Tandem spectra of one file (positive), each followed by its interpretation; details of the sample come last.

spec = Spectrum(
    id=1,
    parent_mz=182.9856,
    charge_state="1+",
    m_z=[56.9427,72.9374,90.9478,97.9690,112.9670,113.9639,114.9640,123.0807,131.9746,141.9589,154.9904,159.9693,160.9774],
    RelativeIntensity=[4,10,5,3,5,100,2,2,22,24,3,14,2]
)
Likely inorganic or metal-containing ion. Confidence 0.80. It comes off at 4.9 min.

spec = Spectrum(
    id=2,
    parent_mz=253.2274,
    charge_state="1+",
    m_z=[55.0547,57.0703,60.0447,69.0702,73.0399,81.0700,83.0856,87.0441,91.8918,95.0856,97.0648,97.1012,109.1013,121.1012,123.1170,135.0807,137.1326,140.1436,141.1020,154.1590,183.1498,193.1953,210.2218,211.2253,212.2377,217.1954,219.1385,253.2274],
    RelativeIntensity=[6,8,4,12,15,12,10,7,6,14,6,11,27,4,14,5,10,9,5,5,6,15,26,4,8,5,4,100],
    annotation=["C4H7+","C4H9+","C2H6NO+","C5H9+","C2H5N2O+","C6H9+","C6H11+","","","C7H11+","C6H9O+","C7H13+","C8H13+","C9H13+","C9H15+","C9H11O+","C10H17+","C9H18N+","C7H13N2O+","C10H20N+ (C5H9NO lost)","C10H19N2O+ (C5H10 lost)","C14H25+ (CH4N2O lost)","C14H28N+ (HNCO lost)","","","","","C15H29N2O+ (precursor)"]
)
Ion formula probably C15H29N2O+. Confidence 0.88. It comes off at 5.1 min.

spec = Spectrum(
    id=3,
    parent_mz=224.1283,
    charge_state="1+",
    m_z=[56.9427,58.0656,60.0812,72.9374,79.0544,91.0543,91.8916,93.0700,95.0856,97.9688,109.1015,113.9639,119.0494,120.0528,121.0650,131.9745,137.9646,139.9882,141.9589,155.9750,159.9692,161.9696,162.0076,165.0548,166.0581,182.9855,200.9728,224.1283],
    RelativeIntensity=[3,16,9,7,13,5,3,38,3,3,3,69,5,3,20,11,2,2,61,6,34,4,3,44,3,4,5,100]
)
Composition C12H18NO3+; not identified further. This scan alone may not settle the call. It comes off at 5.3 min.

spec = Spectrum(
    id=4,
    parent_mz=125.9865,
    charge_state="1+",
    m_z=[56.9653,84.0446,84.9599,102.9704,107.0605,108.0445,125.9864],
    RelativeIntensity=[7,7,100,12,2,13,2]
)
Reads as calcium adduct ion (CaC3H4NO2+). Confidence 0.65. It comes off at 5.3 min.

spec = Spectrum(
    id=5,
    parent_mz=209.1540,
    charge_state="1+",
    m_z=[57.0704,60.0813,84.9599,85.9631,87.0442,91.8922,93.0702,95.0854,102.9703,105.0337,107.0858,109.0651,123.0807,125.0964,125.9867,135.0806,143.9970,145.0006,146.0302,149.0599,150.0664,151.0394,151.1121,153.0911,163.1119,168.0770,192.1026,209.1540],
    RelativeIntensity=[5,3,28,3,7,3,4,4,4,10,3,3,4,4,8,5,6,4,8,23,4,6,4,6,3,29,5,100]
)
Ion formula probably C13H21O2+. Another ion of the same compound would help confirm this. It comes off at 4.8 min.

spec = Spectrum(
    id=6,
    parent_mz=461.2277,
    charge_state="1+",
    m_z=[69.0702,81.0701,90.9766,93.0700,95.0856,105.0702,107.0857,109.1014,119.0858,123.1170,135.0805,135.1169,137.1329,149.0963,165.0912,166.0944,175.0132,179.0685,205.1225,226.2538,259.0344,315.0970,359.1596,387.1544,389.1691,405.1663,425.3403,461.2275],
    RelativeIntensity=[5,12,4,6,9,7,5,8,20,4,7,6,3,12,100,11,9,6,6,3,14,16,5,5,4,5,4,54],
    annotation=["C5H9+","C6H9+","","C7H9+","C7H11+","C8H9+","C8H11+","C8H13+","C9H11+","C9H15+","C9H11O+","C10H15+","","C10H13O+","C10H13O2+","","C4H9NaO4P+","C8H12NaO3+","C13H17O2+","","C8H13NaO6P+","C12H21NaO6P+","C15H29NaO6P+","C16H29NaO7P+ (C4H10O lost)","C16H31NaO7P+ (C4H8O lost)","C16H31NaO8P+ (C4H8 lost)","","C20H39NaO8P+ (precursor)"]
)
Ion formula probably C20H39NaO8P+. Confidence 0.65. It comes off at 5.2 min.

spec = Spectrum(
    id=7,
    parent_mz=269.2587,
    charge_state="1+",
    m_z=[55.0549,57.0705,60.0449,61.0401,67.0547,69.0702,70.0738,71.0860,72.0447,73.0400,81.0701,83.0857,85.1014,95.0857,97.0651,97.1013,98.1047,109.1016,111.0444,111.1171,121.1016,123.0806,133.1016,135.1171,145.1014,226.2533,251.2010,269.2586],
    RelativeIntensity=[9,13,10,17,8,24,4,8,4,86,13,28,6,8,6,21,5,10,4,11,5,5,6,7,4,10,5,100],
    annotation=["C4H7+","C4H9+","C2H6NO+","","C5H7+","C5H9+","","C5H11+","C3H6NO+","C2H5N2O+","C6H9+","C6H11+","C6H13+","C7H11+","C6H9O+","C7H13+","","C8H13+","","C8H15+","C9H13+","C8H11O+","C10H13+","C10H15+","C11H13+","C15H32N+ (HNCO lost)","","C16H33N2O+ (precursor)"]
)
Likely formula C16H32N2O ([M+H]+, ion C16H33N2O+). Confidence 0.78. It comes off at 4.9 min.

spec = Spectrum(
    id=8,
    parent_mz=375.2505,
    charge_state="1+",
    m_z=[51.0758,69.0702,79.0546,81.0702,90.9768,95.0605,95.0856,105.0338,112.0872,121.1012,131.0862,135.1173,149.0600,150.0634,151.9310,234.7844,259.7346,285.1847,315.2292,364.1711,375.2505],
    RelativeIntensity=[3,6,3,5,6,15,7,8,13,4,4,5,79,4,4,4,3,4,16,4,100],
    annotation=["","C5H9+","C6H7+","C6H9+","","","C7H11+","C7H5O+","","C9H13+","C10H11+","C10H15+","C9H9O2+","","","","","","C19H32NaO2+ (C2H4O2 lost)","","C21H36NaO4+ (precursor)"]
)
Likely formula C21H36O4 ([M+Na]+, ion C21H36NaO4+). Confidence 0.80. It comes off at 5.1 min.

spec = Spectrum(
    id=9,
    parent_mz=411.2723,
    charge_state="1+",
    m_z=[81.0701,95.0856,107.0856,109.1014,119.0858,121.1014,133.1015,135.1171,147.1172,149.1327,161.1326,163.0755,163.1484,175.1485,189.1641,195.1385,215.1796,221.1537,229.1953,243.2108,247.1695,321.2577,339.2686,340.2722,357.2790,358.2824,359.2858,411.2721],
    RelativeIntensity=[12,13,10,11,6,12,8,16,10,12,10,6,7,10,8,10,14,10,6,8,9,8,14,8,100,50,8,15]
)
Low-mass fragments fit 163.1484 C12H19+, 161.1326 C12H17+, 149.1327 C11H17+, 147.1172 C11H15+, 135.1171 C10H15+, 133.1015 C10H13+, 121.1014 C9H13+, 119.0858 C9H11+, 109.1014 C8H13+, 107.0856 C8H11+, 95.0856 C7H11+, 81.0701 C6H9+. It comes off at 4.9 min.

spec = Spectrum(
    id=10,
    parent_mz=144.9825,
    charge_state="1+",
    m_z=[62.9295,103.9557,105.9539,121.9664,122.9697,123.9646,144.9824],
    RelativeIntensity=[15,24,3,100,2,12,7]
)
Likely inorganic or metal-containing ion. Confidence 0.80. It comes off at 4.9 min.

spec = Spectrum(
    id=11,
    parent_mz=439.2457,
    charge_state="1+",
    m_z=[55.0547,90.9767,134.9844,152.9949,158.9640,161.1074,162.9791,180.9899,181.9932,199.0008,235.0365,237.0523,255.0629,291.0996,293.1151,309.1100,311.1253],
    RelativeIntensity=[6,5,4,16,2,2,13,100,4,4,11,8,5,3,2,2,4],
    annotation=["C4H7+","","","C3H6O5P+","","","C4H4O5P+","C4H6O6P+","","","C8H12O6P+","C8H14O6P+","C8H16O7P+","","","","C12H24O7P+"]
)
Likely formula C20H39O8P ([M+H]+, ion C20H40O8P+). Confidence 0.79. It comes off at 5.2 min.
Possible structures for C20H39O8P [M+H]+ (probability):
  CCCCOC(=O)C(CC(=O)OCCCCO)P(=O)(OCCCC)OCCCC (in silico) (0.12)
  CCCCOC(=O)C(CC(=O)OCC(O)CC)P(=O)(OCCCC)OCCCC (in silico) (0.03)
  none of these (0.85)

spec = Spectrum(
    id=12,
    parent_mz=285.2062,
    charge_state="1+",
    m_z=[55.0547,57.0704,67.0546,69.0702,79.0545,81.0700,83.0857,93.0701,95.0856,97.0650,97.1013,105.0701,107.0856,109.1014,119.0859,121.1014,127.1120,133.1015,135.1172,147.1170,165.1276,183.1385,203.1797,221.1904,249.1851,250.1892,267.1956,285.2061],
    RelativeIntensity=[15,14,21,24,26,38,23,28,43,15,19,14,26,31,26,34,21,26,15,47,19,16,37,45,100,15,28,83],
    annotation=["C4H7+","C4H9+","C5H7+","C5H9+","C6H7+","C6H9+","C6H11+","C7H9+","C7H11+","C6H9O+","C7H13+","C8H9+","C8H11+","C8H13+","C9H11+","C9H13+","C8H15O+","C10H13+","C10H15+","C11H15+","C11H17O+","C11H19O2+","C15H23+ (CH6O4 lost)","C15H25O+ (CH2O2 + H2O lost)","C16H25O2+ (2 H2O lost)","","C16H27O3+ (H2O lost)","C16H29O4+ (precursor)"]
)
Composition C16H29O4+; not identified further. Confidence 1.00. It comes off at 4.9 min.

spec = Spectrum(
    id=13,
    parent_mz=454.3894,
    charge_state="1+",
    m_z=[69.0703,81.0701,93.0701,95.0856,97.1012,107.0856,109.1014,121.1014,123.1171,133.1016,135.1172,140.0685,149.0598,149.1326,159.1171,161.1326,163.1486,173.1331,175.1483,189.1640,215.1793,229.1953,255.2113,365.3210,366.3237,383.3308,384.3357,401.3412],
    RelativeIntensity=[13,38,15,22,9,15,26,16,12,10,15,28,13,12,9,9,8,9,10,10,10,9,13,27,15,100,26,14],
    annotation=["C5H9+","C6H9+","C7H9+","C7H11+","C7H13+","C8H11+","C8H13+","C9H13+","C9H15+","C10H13+","C10H15+","","C9H9O2+","C11H17+","C12H15+","C12H17+","C12H19+","C13H17+","C13H19+","C14H21+","C16H23+","C17H25+","","C27H41+ (H11NO4 lost)","","C27H43O+ (H9NO3 lost)","","C27H45O2+ (2 H2O + NH3 lost)"]
)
[M+NH4]+ of C27H48O4; probably 5beta-cholestane-3alpha,7alpha,12alpha,26-tetrol, CC(CO)CCCC(C)C1CCC2C3C(O)CC4CC(O)CCC4(C)C3CC(O)C12C or a near isomer. Confidence 0.85. It comes off at 5.0 min.
Possible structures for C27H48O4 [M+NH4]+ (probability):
  Cholestane-3,7,12,25-tetrol, CC(CCCC(C)(C)O)C1CCC2C3C(O)CC4CC(O)CCC4(C)C3CC(O)C12C (0.11)
  5beta-cholestane-3alpha,7alpha,12alpha,26-tetrol, CC(CO)CCCC(C)C1CCC2C3C(O)CC4CC(O)CCC4(C)C3CC(O)C12C (0.08)
  5beta-cholestane-3alpha,7alpha,12alpha,24-tetrol, CC(C)C(O)CCC(C)C1CCC2C3C(O)CC4CC(O)CCC4(C)C3CC(O)C12C (0.05)
  5beta-Cholestane-3alpha,7alpha,12alpha,23-tetrol, CC(C)CC(O)CC(C)C1CCC2C3C(O)CC4CC(O)CCC4(C)C3CC(O)C12C (0.03)
  none of these (0.73)

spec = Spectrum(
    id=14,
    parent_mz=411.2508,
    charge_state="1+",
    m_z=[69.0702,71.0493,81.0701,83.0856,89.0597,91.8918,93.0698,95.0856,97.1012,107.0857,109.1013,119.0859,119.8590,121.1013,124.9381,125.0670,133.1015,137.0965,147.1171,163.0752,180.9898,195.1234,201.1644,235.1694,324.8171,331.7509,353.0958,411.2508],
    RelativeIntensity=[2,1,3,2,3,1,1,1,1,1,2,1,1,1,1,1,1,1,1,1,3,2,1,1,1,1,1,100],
    annotation=["C5H9+","C4H7O+","C6H9+","C6H11+","","","C7H9+","C7H11+","C7H13+","C8H11+","C8H13+","C9H11+","","C9H13+","","","C10H13+","C9H13O+","C11H15+","C10H11O2+","","","C15H21+","C15H23O2+","","","","C24H36NaO4+ (precursor)"]
)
Ion formula probably C24H36NaO4+. Confidence 0.61. It comes off at 4.8 min.

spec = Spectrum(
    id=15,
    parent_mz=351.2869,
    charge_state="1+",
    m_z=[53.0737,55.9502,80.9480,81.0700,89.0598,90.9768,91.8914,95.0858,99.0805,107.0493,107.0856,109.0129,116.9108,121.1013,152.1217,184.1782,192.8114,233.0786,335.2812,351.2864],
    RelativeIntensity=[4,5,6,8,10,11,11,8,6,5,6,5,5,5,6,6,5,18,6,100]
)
Ion formula probably C20H40NaO3+. Another ion of the same compound would help confirm this. It comes off at 5.2 min.

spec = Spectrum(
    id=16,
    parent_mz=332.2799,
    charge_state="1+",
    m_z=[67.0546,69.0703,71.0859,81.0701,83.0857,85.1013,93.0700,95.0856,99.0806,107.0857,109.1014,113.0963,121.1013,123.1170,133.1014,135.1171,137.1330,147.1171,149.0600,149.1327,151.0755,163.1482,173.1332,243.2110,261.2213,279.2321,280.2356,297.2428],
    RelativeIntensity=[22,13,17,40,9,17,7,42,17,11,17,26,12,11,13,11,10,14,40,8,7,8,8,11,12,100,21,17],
    annotation=["C5H7+","C5H9+","C5H11+","C6H9+","C6H11+","C6H13+","C7H9+","C7H11+","C6H11O+","C8H11+","C8H13+","C7H13O+","C9H13+","C9H15+","C10H13+","C10H15+","C10H17+","C11H15+","","C11H17+","C9H11O2+","C12H19+","C13H17+","C18H27+ (H11NO4 lost)","C18H29O+ (H9NO3 lost)","C18H31O2+ (2 H2O + NH3 lost)","","C18H33O3+ (H2O + NH3 lost)"]
)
Likely formula C18H34O4 ([M+NH4]+, ion C18H38NO4+). Confidence 0.96. It comes off at 4.8 min.

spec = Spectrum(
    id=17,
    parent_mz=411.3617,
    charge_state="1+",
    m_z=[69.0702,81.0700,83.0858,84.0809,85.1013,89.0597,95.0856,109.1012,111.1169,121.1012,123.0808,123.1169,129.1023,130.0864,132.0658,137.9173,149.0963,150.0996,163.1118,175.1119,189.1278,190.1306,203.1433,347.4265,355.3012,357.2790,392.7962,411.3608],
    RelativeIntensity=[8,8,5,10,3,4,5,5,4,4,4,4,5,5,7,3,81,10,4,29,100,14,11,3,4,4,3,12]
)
Low-mass fragments fit 149.0963 C10H13O+, 132.0658 C5H10NO3+, 129.1023 C6H13N2O+, 109.1012 C8H13+, 84.0809 C5H10N+, 83.0858 C6H11+, 81.0700 C6H9+, 69.0702 C5H9+. It comes off at 5.3 min.

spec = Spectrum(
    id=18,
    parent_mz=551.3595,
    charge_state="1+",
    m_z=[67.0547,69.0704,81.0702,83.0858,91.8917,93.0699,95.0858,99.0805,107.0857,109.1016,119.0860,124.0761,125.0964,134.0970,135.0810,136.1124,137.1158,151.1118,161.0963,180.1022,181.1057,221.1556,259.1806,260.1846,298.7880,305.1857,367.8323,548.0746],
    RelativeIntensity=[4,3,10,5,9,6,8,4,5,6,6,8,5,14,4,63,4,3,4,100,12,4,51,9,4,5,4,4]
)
Low-mass fragments fit 136.1124 C9H14N+, 134.0970 C9H12N+, 124.0761 C7H10NO+, 119.0860 C9H11+, 109.1016 C8H13+, 95.0858 C7H11+, 93.0699 C7H9+, 81.0702 C6H9+. Formula candidates: C32H47N4O4+ 0.11. It comes off at 4.9 min.

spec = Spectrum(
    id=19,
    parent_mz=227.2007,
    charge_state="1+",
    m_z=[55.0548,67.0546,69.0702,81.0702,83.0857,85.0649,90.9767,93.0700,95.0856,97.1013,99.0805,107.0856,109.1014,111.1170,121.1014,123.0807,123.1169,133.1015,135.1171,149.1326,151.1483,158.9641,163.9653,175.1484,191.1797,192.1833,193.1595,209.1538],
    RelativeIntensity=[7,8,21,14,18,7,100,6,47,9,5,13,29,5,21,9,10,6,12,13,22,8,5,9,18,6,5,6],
    annotation=["C4H7+","C5H7+","C5H9+","C6H9+","C6H11+","C5H9O+","","C7H9+","C7H11+","C7H13+","C6H11O+","C8H11+","C8H13+","C8H15+","C9H13+","C8H11O+","C9H15+","","","C11H17+ (C3H10O2 lost)","C11H19+ (C3H8O2 lost)","","","C13H19+ (CH8O2 lost)","C14H23+ (2 H2O lost)","","C13H21O+ (CH6O lost)",""]
)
Likely formula C14H26O2 ([M+H]+, ion C14H27O2+). Confidence 0.97. It comes off at 4.9 min.

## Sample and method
Sample origin: Homo sapiens
Mass spectrometer: Q Exactive
Study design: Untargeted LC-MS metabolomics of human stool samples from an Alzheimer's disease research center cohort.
Material: stool
Data set: U19 Stanford ADRC Samples
Keywords: metabolomics, stool samples
Accession: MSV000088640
